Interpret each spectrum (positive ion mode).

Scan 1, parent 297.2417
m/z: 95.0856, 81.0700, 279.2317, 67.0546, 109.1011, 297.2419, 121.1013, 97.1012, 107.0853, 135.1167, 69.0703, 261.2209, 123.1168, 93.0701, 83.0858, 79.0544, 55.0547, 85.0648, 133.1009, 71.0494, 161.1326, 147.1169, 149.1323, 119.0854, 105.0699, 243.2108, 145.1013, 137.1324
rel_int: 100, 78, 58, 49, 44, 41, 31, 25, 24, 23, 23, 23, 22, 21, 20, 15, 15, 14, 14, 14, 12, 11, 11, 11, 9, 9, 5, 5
label: C7H11+, C6H9+, C18H31O2+, C5H7+, C8H13+, C18H33O3+ precursor, C9H13+, C7H13+, C8H11+, C10H15+, C5H9+, C18H29O+, C9H15+, C7H9+, C6H11+, C6H7+, C4H7+, C5H9O+, C10H13+, C4H7O+, C12H17+, C11H15+, C11H17+, C9H11+, C8H9+, C18H27+, C11H13+, C10H17+
Which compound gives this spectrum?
A weak lead: FA 18:1;O2, C18H34O4, [M+H-H2O]+. RT = 5.3 min

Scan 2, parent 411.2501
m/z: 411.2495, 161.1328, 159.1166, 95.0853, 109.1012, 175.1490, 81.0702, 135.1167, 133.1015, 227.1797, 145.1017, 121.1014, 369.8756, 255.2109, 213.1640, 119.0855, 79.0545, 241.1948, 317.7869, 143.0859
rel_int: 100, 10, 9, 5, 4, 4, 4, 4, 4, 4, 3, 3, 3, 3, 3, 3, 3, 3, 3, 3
label: C24H36NaO4+ precursor, C12H17+, C12H15+, C7H11+, C8H13+, C13H19+, C6H9+, C10H15+, C10H13+, C17H23+, C11H13+, C9H13+, -, C19H27+, C16H21+, C9H11+, C6H7+, C18H25+, -, C11H11+
What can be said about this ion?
Tentative composition C24H36NaO4+. This scan alone may not settle the call. RT = 5.4 min

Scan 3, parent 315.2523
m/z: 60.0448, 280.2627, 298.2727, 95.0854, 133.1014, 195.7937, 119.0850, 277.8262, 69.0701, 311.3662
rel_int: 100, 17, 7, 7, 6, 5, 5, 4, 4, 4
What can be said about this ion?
Tentative composition C18H35O4+. Another ion of the same compound would help confirm this. Some main peaks are unassigned, so the spectrum may be mixed. RT = 5.4 min

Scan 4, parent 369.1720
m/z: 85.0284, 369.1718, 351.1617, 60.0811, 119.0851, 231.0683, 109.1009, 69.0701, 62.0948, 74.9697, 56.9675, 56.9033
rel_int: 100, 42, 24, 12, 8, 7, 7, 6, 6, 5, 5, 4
label: C4H5O2+, C19H29O5S+ precursor, C19H27O4S+, -, C9H11+, C10H15O4S+, C8H13+, C5H9+, -, -, -, -
What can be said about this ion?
Tentative composition C19H29O5S+. This scan alone may not settle the call. RT = 5.3 min

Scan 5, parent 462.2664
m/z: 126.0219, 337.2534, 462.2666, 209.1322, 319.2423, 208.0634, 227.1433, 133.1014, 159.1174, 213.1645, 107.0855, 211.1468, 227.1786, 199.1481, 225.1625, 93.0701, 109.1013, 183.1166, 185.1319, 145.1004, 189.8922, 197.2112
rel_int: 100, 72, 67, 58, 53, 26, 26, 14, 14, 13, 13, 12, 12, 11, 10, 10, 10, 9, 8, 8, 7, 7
label: C2H8NO3S+, C24H33O+, C26H40NO4S+ precursor, C16H17+, C24H31+, C7H14NO4S+, C16H19O+, C10H13+, C12H15+, C16H21+, C8H11+, -, C17H23+, C15H19+, -, C7H9+, C8H13+, C14H15+, C14H17+, C11H13+, -, -
Identity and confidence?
Tentative composition C26H40NO4S+. RT = 5.4 min

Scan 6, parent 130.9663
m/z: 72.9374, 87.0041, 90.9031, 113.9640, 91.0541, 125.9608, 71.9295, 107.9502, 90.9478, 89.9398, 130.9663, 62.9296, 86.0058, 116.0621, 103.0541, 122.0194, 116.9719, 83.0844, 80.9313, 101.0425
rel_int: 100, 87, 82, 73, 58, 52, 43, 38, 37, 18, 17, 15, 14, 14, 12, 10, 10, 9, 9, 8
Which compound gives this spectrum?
Likely inorganic or metal-containing ion. RT = 5.3 min

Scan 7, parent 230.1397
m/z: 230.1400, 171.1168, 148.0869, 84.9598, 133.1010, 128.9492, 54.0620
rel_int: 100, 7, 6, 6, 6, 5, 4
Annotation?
Tentative composition C12H16N5+. This scan alone may not settle the call. RT = 5.3 min

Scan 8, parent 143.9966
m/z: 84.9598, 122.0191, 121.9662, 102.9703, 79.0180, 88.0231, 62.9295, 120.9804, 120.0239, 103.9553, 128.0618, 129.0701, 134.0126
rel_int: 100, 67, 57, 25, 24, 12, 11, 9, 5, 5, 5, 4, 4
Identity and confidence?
Likely inorganic or metal-containing ion. RT = 5.3 min

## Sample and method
Species: Mus musculus
Mass spectrometer: Q Exactive
Preparation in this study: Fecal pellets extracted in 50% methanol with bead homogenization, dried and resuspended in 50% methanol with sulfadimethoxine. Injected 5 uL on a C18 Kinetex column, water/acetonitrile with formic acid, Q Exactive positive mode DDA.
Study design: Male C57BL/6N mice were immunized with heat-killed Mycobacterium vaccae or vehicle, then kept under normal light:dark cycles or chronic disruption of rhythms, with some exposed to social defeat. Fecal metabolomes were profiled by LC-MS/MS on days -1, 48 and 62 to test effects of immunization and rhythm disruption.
Latitude and longitude as deposited: 40.10 N, 107.25 W
Treatment: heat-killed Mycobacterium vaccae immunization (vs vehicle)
Time: day -1
Social defeat: SD
Material: feces
Strain: C57BL/6N
Setting: normal light:dark cycle
Method: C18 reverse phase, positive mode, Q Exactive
Title: ONR Primary - Stool
Tags: GNPS, stool, sleep, metabolomics
